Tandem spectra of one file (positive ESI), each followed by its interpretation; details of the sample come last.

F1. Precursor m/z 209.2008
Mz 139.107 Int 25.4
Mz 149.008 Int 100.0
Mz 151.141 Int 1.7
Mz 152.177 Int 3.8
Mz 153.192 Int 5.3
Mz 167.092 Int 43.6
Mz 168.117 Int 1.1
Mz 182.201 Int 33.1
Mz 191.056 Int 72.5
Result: Composition C13H25N2+; not identified further. This scan alone may not settle the call. Much of the strong signal is not assigned to this ion. Eluted at 1752 s.

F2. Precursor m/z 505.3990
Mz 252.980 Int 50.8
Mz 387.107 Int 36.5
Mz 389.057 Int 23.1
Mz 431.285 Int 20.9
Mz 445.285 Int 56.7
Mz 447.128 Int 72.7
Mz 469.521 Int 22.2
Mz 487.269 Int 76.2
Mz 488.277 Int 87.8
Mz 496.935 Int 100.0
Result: Ion formula probably C30H53N2O4+. This scan alone may not settle the call. Much of the strong signal is not assigned to this ion. Eluted at 1758 s.

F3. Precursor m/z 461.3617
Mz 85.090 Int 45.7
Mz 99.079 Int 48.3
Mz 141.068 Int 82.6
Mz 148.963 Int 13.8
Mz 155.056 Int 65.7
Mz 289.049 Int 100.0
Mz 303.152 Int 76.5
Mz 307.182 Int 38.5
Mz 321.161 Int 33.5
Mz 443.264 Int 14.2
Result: Ion formula probably C29H49O4+. Another ion of the same compound would help confirm this. Much of the strong signal is not assigned to this ion. Eluted at 1759 s.

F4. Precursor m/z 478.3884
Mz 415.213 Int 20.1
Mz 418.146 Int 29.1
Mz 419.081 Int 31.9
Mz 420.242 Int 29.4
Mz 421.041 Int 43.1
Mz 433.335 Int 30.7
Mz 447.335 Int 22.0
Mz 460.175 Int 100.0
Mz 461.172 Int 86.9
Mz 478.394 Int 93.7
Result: Ion formula probably C29H52NO4+. This scan alone may not settle the call. Much of the strong signal is not assigned to this ion. Eluted at 1763 s.

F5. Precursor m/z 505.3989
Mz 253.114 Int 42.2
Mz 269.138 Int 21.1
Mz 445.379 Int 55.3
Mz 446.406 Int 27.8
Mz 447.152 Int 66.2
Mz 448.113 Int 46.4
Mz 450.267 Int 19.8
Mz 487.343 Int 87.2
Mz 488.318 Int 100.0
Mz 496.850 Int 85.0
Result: Losses from the precursor: C2H4O2 to 445.379. Ion formula probably C30H53N2O4+. This scan alone may not settle the call. Much of the strong signal is not assigned to this ion. Eluted at 1768 s.

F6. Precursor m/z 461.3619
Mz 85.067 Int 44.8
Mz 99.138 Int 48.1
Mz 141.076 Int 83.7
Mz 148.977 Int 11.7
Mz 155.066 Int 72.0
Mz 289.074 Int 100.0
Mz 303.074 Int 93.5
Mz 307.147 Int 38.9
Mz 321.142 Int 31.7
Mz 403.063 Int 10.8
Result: Ion formula probably C29H49O4+. This scan alone may not settle the call. Much of the strong signal is not assigned to this ion. Eluted at 1770 s.

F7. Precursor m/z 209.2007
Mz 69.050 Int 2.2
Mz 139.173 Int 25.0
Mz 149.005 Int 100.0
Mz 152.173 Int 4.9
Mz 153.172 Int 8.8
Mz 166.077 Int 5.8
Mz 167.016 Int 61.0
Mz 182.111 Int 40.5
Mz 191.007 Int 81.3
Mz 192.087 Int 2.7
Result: Composition C13H25N2+; not identified further. This scan alone may not settle the call. Much of the strong signal is not assigned to this ion. Eluted at 1772 s.

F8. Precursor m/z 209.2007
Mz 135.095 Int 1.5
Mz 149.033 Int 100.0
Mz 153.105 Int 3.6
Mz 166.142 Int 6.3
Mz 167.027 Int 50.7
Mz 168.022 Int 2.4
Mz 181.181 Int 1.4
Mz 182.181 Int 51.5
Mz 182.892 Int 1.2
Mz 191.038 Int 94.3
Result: Composition C13H25N2+; not identified further. This scan alone may not settle the call. Much of the strong signal is not assigned to this ion. Eluted at 1783 s.

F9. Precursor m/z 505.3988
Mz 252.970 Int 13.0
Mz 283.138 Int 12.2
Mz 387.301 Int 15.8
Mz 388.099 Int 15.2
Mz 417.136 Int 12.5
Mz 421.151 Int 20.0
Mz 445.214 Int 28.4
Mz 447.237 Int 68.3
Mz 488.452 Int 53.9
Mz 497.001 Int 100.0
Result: Ion formula probably C30H53N2O4+. This scan alone may not settle the call. Much of the strong signal is not assigned to this ion. Eluted at 1790 s.

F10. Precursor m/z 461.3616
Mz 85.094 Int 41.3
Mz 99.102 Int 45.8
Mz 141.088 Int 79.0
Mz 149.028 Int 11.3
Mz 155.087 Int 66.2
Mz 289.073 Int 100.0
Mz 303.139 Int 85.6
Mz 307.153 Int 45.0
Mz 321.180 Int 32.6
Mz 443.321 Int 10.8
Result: Ion formula probably C29H49O4+. Another ion of the same compound would help confirm this. Much of the strong signal is not assigned to this ion. Eluted at 1791 s.

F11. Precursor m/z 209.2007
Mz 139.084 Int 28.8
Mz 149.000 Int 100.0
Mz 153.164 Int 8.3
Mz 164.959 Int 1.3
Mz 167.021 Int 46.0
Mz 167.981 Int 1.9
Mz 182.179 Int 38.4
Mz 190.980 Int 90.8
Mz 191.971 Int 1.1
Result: Composition C13H25N2+; not identified further. This scan alone may not settle the call. Much of the strong signal is not assigned to this ion. Eluted at 1794 s.

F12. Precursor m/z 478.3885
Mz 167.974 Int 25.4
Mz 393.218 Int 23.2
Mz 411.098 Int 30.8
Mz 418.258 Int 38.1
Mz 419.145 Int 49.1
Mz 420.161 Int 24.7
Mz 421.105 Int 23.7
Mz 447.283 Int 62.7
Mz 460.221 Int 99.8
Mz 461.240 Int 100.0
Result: Ion formula probably C29H52NO4+. This scan alone may not settle the call. Much of the strong signal is not assigned to this ion. Eluted at 1795 s.

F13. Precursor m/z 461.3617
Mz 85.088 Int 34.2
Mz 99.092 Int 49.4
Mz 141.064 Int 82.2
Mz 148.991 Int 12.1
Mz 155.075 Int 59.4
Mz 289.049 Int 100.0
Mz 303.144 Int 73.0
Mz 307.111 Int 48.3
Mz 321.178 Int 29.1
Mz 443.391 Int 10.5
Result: Ion formula probably C29H49O4+. Another ion of the same compound would help confirm this. Much of the strong signal is not assigned to this ion. Eluted at 1802 s.

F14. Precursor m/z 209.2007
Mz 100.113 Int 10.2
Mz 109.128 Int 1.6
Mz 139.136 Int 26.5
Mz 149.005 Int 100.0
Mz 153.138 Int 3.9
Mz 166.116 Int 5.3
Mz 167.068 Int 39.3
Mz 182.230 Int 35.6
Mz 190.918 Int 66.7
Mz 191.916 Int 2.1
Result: Likely siloxane background ion. This scan alone may not settle the call. Estimated probability 0.93. Eluted at 1805 s.

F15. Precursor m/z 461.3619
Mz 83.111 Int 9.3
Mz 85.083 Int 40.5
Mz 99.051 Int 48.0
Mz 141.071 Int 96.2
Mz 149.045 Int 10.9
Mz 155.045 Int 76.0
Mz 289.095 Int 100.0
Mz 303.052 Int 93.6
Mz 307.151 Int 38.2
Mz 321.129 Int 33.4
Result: Ion formula probably C29H49O4+. Another ion of the same compound would help confirm this. Much of the strong signal is not assigned to this ion. Eluted at 1812 s.

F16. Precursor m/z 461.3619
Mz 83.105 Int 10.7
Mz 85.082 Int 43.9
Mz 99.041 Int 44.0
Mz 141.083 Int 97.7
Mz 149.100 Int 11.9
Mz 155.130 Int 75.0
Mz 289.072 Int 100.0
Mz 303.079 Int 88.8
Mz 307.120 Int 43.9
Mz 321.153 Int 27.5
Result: Ion formula probably C29H49O4+. Another ion of the same compound would help confirm this. Much of the strong signal is not assigned to this ion. Eluted at 1833 s.

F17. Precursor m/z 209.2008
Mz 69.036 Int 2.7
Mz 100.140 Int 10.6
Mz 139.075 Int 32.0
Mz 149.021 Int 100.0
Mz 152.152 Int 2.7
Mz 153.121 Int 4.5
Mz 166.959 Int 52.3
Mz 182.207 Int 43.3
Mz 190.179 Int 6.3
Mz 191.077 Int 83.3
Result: Composition C13H25N2+; not identified further. This scan alone may not settle the call. Much of the strong signal is not assigned to this ion. Eluted at 1836 s.

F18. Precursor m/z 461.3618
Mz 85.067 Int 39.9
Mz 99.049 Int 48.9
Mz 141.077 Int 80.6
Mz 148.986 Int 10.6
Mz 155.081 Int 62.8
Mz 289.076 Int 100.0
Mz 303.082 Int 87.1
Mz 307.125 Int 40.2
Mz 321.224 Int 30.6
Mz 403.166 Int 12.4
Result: Ion formula probably C29H49O4+. Another ion of the same compound would help confirm this. Much of the strong signal is not assigned to this ion. Eluted at 1844 s.

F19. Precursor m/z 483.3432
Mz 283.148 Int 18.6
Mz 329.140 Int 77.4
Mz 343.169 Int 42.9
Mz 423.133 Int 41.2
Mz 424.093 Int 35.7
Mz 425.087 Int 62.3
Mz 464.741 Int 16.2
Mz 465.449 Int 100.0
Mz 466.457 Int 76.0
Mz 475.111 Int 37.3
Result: Ion formula probably C29H48NaO4+. Another ion of the same compound would help confirm this. Eluted at 1848 s.

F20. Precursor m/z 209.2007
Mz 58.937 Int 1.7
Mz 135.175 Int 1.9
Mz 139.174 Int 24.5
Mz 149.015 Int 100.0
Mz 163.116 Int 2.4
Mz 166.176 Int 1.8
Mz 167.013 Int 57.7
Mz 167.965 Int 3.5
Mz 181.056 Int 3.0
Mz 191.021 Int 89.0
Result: Composition C13H25N2+; not identified further. This scan alone may not settle the call. Much of the strong signal is not assigned to this ion. Eluted at 1857 s.

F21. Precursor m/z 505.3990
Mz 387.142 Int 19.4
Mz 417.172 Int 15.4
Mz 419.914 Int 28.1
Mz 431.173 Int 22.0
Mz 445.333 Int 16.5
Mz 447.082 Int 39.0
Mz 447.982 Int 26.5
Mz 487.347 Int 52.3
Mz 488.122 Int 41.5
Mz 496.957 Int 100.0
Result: Ion formula probably C30H53N2O4+. This scan alone may not settle the call. Much of the strong signal is not assigned to this ion. Eluted at 1864 s.

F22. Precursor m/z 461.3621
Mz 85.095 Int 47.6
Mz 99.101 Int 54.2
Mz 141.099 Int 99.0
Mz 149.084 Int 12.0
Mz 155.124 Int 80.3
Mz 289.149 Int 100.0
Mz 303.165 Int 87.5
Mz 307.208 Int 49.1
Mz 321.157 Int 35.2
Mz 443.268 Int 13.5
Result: Ion formula probably C29H49O4+. Another ion of the same compound would help confirm this. Much of the strong signal is not assigned to this ion. Eluted at 1865 s.

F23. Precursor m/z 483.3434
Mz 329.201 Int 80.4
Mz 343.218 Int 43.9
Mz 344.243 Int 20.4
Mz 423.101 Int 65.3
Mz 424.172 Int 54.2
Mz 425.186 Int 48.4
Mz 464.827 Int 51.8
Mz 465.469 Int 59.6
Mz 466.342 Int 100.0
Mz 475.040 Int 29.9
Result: Ion formula probably C29H48NaO4+. Another ion of the same compound would help confirm this. Eluted at 1869 s.

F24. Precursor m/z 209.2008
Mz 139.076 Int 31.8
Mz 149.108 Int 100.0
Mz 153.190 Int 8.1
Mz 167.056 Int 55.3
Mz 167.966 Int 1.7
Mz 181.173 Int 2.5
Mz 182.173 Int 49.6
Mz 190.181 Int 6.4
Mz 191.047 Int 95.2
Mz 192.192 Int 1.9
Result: Ion formula probably C13H25N2+. This scan alone may not settle the call. Much of the strong signal is not assigned to this ion. Eluted at 1878 s.

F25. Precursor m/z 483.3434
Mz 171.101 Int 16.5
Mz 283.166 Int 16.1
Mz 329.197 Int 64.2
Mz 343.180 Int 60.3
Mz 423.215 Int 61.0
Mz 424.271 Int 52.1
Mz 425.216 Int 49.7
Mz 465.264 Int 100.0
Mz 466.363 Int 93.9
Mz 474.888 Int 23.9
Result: Ion formula probably C29H48NaO4+. Another ion of the same compound would help confirm this. Eluted at 1879 s.

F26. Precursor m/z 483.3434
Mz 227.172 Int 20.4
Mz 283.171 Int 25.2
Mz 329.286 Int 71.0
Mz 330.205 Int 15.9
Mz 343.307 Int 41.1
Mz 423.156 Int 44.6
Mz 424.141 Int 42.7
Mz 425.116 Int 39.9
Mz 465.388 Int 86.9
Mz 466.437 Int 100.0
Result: Ion formula probably C29H48NaO4+. Another ion of the same compound would help confirm this. Eluted at 1890 s.

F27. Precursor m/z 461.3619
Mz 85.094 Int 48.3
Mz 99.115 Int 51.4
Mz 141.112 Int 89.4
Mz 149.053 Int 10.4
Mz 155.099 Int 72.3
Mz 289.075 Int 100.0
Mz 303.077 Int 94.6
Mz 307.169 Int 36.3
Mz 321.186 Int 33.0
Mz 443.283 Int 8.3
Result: Ion formula probably C29H49O4+. Another ion of the same compound would help confirm this. Much of the strong signal is not assigned to this ion. Eluted at 1896 s.

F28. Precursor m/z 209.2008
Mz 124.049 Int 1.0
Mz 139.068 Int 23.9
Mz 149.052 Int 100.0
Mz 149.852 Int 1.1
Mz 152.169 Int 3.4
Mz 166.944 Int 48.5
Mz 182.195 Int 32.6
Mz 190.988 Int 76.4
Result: Ion formula probably C13H25N2+. This scan alone may not settle the call. Much of the strong signal is not assigned to this ion. Eluted at 1899 s.

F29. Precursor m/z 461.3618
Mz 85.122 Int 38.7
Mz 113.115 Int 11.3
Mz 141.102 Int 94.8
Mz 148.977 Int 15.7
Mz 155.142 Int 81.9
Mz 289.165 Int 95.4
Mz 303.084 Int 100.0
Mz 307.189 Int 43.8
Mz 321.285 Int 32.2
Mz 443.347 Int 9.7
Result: Ion formula probably C29H49O4+. Another ion of the same compound would help confirm this. Much of the strong signal is not assigned to this ion. Eluted at 1906 s.

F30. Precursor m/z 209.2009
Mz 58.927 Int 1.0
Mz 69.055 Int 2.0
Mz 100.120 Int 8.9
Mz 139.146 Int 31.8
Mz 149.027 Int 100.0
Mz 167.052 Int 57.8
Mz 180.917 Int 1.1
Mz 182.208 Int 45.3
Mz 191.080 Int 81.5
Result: Ion formula probably C13H25N2+. This scan alone may not settle the call. Much of the strong signal is not assigned to this ion. Eluted at 1909 s.

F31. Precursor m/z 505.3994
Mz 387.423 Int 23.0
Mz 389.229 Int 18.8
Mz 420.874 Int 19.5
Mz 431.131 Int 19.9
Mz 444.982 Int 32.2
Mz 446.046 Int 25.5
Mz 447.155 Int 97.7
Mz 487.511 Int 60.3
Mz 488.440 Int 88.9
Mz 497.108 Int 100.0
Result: Ion formula probably C30H53N2O4+. This scan alone may not settle the call. Much of the strong signal is not assigned to this ion. Eluted at 1926 s.

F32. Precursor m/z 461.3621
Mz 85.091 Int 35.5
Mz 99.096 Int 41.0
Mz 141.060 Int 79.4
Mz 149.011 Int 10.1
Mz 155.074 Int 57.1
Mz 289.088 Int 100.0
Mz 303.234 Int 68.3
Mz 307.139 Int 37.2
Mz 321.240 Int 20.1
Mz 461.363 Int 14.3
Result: Ion formula probably C29H49O4+. Another ion of the same compound would help confirm this. Much of the strong signal is not assigned to this ion. Eluted at 1927 s.

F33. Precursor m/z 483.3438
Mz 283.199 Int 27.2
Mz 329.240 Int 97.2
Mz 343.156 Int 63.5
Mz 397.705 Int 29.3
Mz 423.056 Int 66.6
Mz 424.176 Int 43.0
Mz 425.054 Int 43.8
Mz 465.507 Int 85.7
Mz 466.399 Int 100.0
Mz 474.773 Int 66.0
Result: Ion formula probably C29H48NaO4+. Another ion of the same compound would help confirm this. Eluted at 1931 s.

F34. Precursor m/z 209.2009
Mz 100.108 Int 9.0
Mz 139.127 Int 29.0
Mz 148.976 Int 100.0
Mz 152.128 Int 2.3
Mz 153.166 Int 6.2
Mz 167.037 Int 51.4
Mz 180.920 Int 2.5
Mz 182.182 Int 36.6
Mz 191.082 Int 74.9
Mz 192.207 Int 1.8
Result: Ion formula probably C13H25N2+. This scan alone may not settle the call. Much of the strong signal is not assigned to this ion. Eluted at 1940 s.

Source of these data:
Mass spectrometer: LTQ Velos ETD
Run type: blank
Method: lipidomics LC-MS/MS positive mode
Data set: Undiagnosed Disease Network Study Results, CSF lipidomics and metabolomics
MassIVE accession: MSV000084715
